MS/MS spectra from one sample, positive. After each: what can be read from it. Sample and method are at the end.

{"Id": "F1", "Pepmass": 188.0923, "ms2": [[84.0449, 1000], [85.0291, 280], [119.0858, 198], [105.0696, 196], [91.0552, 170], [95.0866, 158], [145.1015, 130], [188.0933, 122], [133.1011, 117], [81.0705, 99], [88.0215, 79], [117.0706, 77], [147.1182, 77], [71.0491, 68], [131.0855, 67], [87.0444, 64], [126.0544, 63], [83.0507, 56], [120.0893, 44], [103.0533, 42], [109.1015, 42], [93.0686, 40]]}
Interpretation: Best ion formula, uncertain: C8H14NO4+. Estimated probability 0.89.
Peaks:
- 71.0491 C4H7O+
- 81.0705 C6H9+
- 83.0507 C5H7O+
- 84.0449 C4H6NO+
- 85.0291 C4H5O2+
- 87.0444 C4H7O2+
- 91.0552 C7H7+ (loss of CH7NO4)
- 95.0866 C7H11+ (loss of CH3NO4)
- 188.0933 C8H14NO4+ precursor
Chance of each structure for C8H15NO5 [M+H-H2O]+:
- 2-(Acetylamino)-2,6-Dideoxy-Alpha-Galactopyranose, CC(=O)NC1C(O)OC(C)C(O)C1O: 0.14
- something else: 0.86

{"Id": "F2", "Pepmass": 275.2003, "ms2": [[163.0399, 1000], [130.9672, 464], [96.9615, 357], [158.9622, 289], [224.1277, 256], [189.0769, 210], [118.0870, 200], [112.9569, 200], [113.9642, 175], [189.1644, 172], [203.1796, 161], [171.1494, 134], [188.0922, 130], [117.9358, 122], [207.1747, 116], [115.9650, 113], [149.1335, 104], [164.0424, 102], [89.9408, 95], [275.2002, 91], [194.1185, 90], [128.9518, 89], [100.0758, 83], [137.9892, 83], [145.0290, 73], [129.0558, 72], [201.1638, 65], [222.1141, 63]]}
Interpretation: By mass alone: 149.1335 C11H17+. No confident formula. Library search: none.

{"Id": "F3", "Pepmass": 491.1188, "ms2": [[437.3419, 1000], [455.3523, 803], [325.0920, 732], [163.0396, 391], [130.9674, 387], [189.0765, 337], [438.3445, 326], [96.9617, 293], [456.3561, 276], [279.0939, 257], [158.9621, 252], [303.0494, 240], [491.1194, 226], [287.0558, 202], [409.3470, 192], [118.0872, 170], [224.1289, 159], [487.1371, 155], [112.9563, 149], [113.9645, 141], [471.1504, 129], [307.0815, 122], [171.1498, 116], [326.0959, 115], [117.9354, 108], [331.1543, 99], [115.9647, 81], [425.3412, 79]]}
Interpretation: The ion is C23H23O12+. A better scan would help confirm this. Some main peaks are unassigned, so the spectrum may be mixed.

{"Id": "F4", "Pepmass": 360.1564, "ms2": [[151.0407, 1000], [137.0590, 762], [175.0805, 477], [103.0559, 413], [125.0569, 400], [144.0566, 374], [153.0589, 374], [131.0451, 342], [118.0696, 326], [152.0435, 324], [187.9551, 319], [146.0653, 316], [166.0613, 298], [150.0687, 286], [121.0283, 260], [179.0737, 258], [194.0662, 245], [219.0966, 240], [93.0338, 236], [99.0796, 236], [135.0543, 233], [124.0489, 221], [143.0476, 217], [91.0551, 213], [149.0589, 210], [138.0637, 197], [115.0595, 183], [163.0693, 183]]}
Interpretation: By mass alone: 103.0559 C8H7+, 91.0551 C7H7+. No confident formula. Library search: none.

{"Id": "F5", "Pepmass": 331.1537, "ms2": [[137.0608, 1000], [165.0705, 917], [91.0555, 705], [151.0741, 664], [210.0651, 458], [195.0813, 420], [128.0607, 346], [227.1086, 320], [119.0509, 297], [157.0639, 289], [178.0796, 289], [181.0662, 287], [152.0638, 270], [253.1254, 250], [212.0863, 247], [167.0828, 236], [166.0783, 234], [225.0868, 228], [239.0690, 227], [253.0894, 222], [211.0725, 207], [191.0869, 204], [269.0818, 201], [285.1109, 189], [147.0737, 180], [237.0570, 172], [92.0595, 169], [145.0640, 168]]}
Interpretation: C19H23O5+; most likely C19H22O5 as [M+H]+. No structure assigned.

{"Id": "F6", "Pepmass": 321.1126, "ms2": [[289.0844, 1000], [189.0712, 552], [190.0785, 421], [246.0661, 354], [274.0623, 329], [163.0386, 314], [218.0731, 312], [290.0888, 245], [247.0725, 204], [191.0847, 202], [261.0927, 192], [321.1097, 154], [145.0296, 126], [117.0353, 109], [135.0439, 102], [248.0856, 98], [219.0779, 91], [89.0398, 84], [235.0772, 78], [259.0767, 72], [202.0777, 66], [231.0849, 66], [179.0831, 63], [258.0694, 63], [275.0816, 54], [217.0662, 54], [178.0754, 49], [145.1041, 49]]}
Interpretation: Best ion formula, uncertain: C20H17O4+.

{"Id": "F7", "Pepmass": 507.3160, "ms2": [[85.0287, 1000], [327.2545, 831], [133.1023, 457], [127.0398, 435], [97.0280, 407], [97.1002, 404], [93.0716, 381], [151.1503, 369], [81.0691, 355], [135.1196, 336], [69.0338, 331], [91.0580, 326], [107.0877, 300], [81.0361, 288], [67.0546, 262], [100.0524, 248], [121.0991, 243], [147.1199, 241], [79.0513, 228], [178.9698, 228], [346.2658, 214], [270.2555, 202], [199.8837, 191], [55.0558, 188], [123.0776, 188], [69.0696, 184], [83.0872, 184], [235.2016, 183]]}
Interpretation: Losses from the precursor: C6H12O6 to 327.2545. By mass alone: 133.1023 C10H13+, 93.0716 C7H9+, 85.0287 C4H5O2+, 69.0696 C5H9+, 67.0546 C5H7+. No confident formula. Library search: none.

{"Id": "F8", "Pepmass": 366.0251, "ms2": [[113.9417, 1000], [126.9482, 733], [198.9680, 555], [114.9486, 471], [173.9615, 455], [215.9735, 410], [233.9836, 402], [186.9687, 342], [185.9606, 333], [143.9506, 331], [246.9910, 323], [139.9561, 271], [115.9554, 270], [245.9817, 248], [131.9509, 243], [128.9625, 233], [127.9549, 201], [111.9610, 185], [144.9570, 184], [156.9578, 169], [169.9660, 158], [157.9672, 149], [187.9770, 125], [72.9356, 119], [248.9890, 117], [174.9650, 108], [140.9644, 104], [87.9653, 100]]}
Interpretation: Likely inorganic or metal-containing ion. Estimated probability 0.80.
